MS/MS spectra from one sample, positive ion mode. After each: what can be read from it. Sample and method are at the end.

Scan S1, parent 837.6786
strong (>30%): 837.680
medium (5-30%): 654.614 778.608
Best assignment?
Neutral losses: C3H9N to 778.608. Likely the lipid SM 42:1;O2 (C47H95N2O6P, [M+Na]+). Elutes at 527 s.

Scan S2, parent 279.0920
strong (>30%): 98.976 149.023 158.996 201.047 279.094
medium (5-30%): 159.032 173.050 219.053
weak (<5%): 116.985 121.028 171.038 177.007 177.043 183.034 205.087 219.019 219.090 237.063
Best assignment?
Neutral losses: C6H6 to 201.047. Triphenylphosphine oxide, O=P(c1ccccc1)(c1ccccc1)c1ccccc1 or a close isomer (C18H15OP, [M+H]+). Elutes at 531 s.

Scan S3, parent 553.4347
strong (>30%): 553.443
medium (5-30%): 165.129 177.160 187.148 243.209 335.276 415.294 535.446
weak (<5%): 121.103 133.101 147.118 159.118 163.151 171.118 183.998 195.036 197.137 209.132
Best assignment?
Best ion formula, uncertain: C40H57O+. A better scan would help confirm this. Elutes at 532 s.

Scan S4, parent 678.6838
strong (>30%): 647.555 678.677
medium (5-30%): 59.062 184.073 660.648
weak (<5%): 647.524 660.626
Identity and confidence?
Likely inorganic or metal-containing ion. Elutes at 533 s.

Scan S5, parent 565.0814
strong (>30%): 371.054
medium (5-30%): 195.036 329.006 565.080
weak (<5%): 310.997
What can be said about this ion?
Tentative formulas, best first: C16H27N2O16P2+ (95% of fragment height). Elutes at 534 s.

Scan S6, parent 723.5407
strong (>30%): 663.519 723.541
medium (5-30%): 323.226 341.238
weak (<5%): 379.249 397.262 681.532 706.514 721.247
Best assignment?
Neutral losses: C2H4O2 to 663.519. Tentative formulas, best first: C43H71N4O5+ (87% of fragment height). Elutes at 535 s.

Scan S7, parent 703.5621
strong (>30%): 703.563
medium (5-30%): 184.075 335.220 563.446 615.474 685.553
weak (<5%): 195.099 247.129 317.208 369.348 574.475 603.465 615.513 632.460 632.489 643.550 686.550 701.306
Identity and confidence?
Neutral losses: H2O to 685.553. Tentative formulas, best first: C42H75N2O6+ (89% of fragment height). Elutes at 552 s.

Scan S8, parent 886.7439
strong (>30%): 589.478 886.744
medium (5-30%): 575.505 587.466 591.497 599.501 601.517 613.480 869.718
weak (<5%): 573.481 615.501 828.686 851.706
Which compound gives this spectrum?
Neutral losses: NH3 to 869.718. Ion formula C55H100NO7+; adduct and structure open. Likely class: Glycerolipids. Elutes at 553 s.

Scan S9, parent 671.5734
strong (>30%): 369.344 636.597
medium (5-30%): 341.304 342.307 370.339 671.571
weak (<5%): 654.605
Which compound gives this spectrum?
Best ion formula, uncertain: C47H75O2+. A better scan would help confirm this. Much of the strong signal is not assigned to this ion. Elutes at 554 s.

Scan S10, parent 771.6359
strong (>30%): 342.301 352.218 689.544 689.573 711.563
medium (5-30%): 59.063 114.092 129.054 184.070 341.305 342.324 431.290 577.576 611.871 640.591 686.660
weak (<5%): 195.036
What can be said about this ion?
Best ion formula, uncertain: C51H83N2O3+. This ion alone may not settle the call. Elutes at 555 s.

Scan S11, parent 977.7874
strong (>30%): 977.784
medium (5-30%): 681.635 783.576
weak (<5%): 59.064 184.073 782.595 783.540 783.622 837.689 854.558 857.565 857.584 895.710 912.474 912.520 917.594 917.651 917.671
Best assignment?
Best ion formula, uncertain: C61H105N2O7+. This ion alone may not settle the call. Elutes at 556 s.

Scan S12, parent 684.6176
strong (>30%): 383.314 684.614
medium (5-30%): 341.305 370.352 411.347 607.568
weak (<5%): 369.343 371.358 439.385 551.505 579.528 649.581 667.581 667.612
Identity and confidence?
Best ion formula, uncertain: C41H82NO6+. Elutes at 558 s.

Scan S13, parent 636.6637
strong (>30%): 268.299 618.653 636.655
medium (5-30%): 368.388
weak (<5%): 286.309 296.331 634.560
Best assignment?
Neutral losses: H2O to 618.653. Tentatively N-[(2S,3R)-3-hydroxyoctadecan-2-yl]tetracosanamide, CCCCCCCCCCCCCCCCCCCCCCCC(=O)NC(C)C(O)CCCCCCCCCCCCCCC or a related isomer (C42H85NO2, [M+H]+). Elutes at 560 s.
Possible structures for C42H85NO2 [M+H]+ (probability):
N-[(2S,3R)-3-hydroxyoctadecan-2-yl]tetracosanamide, CCCCCCCCCCCCCCCCCCCCCCCC(=O)NC(C)C(O)CCCCCCCCCCCCCCC: 53%
N-(1-hydroxyoctadecan-2-yl)tetracosanamide, CCCCCCCCCCCCCCCCCCCCCCCC(=O)NC(CO)CCCCCCCCCCCCCCCC: 5%
something else: 42%

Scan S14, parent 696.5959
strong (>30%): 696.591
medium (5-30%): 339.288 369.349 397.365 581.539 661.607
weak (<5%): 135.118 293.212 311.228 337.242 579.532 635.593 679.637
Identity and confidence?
Best ion formula, uncertain: C45H78NO4+. A better scan would help confirm this. Elutes at 560 s.

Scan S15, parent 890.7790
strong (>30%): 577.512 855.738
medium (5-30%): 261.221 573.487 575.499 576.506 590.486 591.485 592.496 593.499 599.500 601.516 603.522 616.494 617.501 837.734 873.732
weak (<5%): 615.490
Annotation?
Ion formula C55H104NO7+; adduct and structure open. Elutes at 561 s.

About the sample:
Species: Homo sapiens
Sample: material: fasted plasma; clinical group: bipolar disorder (type I); method: positive mode QTOF
Project: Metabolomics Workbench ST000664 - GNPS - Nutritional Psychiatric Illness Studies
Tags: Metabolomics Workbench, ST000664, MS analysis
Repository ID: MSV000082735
